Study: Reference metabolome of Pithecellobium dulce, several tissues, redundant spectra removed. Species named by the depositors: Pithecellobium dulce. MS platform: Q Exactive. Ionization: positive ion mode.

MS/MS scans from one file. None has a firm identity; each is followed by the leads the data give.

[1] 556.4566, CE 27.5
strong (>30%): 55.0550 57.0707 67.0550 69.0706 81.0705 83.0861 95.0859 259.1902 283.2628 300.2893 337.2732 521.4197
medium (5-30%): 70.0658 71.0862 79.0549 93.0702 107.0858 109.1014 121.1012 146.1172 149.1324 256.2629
Neutral losses: H2O + NH3 to 521.4197. Fragments: 283.2628 C18H35O2+, 259.1902 C14H27O4+. Best ion formula, uncertain: C32H62NO6+. Confidence 0.83.

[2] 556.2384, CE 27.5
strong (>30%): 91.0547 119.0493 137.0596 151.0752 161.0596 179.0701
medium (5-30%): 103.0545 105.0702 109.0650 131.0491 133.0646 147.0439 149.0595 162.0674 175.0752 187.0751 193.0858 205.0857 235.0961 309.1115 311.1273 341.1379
Tentatively COc1cc(C(OC2OC(CO)C(O)C(O)C2O)C(CO)Oc2ccc(C=CCO)cc2OC)ccc1O or a related isomer (C26H34O12, [M+NH4]+). Confidence 0.52.
Ranked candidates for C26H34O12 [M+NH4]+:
  0.30 Citrusin A, COc1cc(C=CCO)ccc1OC(CO)C(O)c1ccc(OC2OC(CO)C(O)C(O)C2O)c(OC)c1
  0.13 COc1ccc(C(OC2OC(CO)C(O)C(O)C2O)C(CO)Oc2ccc(C=CCO)cc2OC)cc1O
  0.11 COc1cc(C(OC2OC(CO)C(O)C(O)C2O)C(CO)Oc2ccc(C=CCO)cc2OC)ccc1O
  0.07 COc1cc(C(O)C(CO)Oc2ccc(C=CCOC3OC(CO)C(O)C(O)C3O)cc2OC)ccc1O
  0.07 COc1cc(C(O)C(COC2OC(CO)C(O)C(O)C2O)Oc2ccc(C=CCO)cc2OC)ccc1O
  0.32 not listed

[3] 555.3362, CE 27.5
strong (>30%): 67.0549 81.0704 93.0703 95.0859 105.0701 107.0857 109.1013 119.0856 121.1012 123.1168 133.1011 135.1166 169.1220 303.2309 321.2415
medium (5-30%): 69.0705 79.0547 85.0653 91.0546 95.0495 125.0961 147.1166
By mass alone: 123.1168 C9H15+, 121.1012 C9H13+, 109.1013 C8H13+, 107.0857 C8H11+, 105.0701 C8H9+, 95.0859 C7H11+, 93.0703 C7H9+, 81.0704 C6H9+.

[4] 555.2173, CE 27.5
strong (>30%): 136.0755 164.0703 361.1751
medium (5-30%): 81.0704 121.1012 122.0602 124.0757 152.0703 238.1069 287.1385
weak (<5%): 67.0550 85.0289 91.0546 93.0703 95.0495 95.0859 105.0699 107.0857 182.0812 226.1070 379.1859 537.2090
Peaks explained: 361.1751 C19H25N2O5+, 287.1385 C16H19N2O3+, 238.1069 C12H16NO4+, 164.0703 C9H10NO2+, 152.0703 C8H10NO2+, 136.0755 C8H10NO+. Best ion formula, uncertain: C25H35N2O12+. Confidence 0.57.

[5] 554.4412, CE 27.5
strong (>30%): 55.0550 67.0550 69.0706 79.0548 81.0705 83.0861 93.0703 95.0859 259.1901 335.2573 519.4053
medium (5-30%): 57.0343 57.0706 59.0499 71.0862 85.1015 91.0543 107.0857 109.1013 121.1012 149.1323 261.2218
Neutral losses: H2O + NH3 to 519.4053. Assigned ions: 519.4053 C32H55O5+, 335.2573 C21H35O3+, 259.1901 C14H27O4+, 93.0703 C7H9+, 81.0705 C6H9+, 67.0550 C5H7+. Best ion formula, uncertain: C32H60NO6+.

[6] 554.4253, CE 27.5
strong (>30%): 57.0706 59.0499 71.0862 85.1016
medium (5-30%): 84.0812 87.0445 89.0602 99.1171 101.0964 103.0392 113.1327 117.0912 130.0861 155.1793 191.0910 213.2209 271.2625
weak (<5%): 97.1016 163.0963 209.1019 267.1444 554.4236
Best ion formula, uncertain: C28H60NO9+. This spectrum alone may not be enough to confirm it. Confidence 0.59.

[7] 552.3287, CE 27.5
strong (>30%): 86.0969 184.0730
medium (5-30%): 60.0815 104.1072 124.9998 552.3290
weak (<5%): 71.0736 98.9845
Tentatively the lipid LPC 18:2;O2 (C26H50NO9P, [M+H]+). Confidence 0.89.

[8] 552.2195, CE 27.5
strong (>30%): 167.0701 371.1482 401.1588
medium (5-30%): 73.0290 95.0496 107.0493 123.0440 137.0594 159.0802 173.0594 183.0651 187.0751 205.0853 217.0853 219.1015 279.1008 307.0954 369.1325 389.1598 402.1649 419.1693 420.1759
By mass alone: 123.0440 C7H7O2+, 107.0493 C7H7O+, 95.0496 C6H7O+, 73.0290 C3H5O2+. Tentative formulas, best first: C23H39NO12P+, score 0.46; C28H35NNaO9+, score 0.21.

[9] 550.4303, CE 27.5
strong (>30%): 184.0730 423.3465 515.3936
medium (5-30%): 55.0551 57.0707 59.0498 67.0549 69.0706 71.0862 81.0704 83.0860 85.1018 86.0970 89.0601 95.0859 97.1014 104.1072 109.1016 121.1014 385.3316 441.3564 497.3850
Neutral losses: H2O + NH3 to 515.3936. By mass alone: 104.1072 C5H14NO+, 97.1014 C7H13+, 95.0859 C7H11+, 83.0860 C6H11+, 81.0704 C6H9+, 71.0862 C5H11+, 69.0706 C5H9+, 67.0549 C5H7+.

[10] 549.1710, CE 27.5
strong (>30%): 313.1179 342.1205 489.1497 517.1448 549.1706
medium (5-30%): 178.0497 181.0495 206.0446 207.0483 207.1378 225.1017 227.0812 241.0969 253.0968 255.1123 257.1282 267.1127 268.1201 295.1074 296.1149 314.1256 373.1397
Neutral losses: CH4O to 517.1448, C6H8O6 to 373.1397. Tentative formulas, best first: C25H29N2O12+, score 0.57.

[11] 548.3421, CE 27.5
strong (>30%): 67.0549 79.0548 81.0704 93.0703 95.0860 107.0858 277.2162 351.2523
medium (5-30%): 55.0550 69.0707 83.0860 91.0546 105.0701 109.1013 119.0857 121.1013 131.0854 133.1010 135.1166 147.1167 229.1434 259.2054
Tentatively the lipid MGMG 18:3;O (C27H46O10, [M+NH4]+). Confidence 0.55.

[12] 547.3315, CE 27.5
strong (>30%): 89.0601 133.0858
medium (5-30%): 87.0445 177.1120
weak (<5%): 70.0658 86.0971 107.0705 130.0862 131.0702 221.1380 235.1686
[M+H]+ of C24H50O13, probably dodecaethylene glycol, OCCOCCOCCOCCOCCOCCOCCOCCOCCOCCOCCOCCO. Likely class: Organooxygen compounds. Confidence 0.83.
Ranked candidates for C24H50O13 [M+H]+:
  0.83 dodecaethylene glycol, OCCOCCOCCOCCOCCOCCOCCOCCOCCOCCOCCOCCO
  0.17 not listed

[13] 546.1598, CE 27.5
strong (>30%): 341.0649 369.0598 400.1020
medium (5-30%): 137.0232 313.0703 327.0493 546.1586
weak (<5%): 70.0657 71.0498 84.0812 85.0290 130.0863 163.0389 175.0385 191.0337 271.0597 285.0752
Neutral losses: C6H10O4 to 400.1020. C26H28NO12+; most likely C26H27NO12 as [M+H]+. No structure assigned. Confidence 0.78.

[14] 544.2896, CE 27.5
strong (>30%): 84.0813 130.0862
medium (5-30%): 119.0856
By mass alone: 130.0862 C6H12NO2+, 119.0856 C9H11+, 84.0813 C5H10N+. Tentative formulas, best first: C30H42NO8+, score 0.83.

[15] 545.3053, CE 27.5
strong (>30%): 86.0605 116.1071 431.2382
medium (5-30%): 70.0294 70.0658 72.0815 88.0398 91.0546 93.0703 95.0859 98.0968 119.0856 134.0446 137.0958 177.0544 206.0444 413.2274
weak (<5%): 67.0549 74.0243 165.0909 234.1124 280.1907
Tentative formulas, best first: C26H45N2O10+, score 0.74. The first would be C26H44N2O10 as [M+H]+. If C26H45N2O10+: assigned ions: 431.2382 C20H35N2O8+, 119.0856 C9H11+, 116.1071 C6H14NO+, 98.0968 C6H12N+, 88.0398 C3H6NO2+, 86.0605 C4H8NO+.

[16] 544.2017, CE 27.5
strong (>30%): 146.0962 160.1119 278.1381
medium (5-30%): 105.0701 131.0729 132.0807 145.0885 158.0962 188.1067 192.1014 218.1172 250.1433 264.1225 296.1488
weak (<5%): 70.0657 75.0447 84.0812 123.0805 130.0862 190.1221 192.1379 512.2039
Fragments: 278.1381 C15H20NO4+, 160.1119 C11H14N+, 146.0962 C10H12N+, 105.0701 C8H9+. Best ion formula, uncertain: C24H34NO13+. Confidence 0.59.

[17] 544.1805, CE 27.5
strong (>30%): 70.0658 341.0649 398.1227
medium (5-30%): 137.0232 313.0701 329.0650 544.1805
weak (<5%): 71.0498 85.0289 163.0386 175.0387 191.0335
Neutral losses: C6H10O4 to 398.1227. By mass alone: 70.0658 C4H8N+. Tentative formulas, best first: C27H30NO11+, score 0.86.

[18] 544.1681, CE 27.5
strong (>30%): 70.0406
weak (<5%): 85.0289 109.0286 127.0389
Tentative formulas, best first: C27H27N3NaO8+, score 0.28.

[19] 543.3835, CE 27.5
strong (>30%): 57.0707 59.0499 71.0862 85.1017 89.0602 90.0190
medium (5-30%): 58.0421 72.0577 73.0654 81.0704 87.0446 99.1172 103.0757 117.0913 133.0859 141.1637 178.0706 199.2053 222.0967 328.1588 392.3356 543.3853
By mass alone: 141.1637 C10H21+, 133.0859 C6H13O3+, 103.0757 C5H11O2+, 89.0602 C4H9O2+, 87.0446 C4H7O2+, 85.1017 C6H13+, 73.0654 C4H9O+, 71.0862 C5H11+.

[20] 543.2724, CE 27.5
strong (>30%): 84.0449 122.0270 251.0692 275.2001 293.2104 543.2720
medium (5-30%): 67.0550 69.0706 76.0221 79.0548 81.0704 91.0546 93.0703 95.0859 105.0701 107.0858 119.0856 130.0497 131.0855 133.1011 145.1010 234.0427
By mass alone: 145.1010 C11H13+, 131.0855 C10H11+, 130.0497 C5H8NO3+, 105.0701 C8H9+, 95.0859 C7H11+, 93.0703 C7H9+, 84.0449 C4H6NO+, 81.0704 C6H9+. Tentative formulas, best first: C26H43N2O8S+, score 0.47.

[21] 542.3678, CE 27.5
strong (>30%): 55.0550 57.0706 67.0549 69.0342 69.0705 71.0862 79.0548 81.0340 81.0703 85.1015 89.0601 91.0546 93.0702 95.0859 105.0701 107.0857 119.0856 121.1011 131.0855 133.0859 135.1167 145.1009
C29H52NO8+; most likely C29H48O8 as [M+NH4]+. No structure assigned. Confidence 0.88.

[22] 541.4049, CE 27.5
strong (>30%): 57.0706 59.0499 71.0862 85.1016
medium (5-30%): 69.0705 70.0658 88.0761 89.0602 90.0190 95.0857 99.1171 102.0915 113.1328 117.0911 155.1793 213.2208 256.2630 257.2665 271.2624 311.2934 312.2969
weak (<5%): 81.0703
By mass alone: 155.1793 C11H23+, 117.0911 C6H13O2+, 102.0915 C5H12NO+, 99.1171 C7H15+, 88.0761 C4H10NO+, 85.1016 C6H13+, 71.0862 C5H11+, 70.0658 C4H8N+.
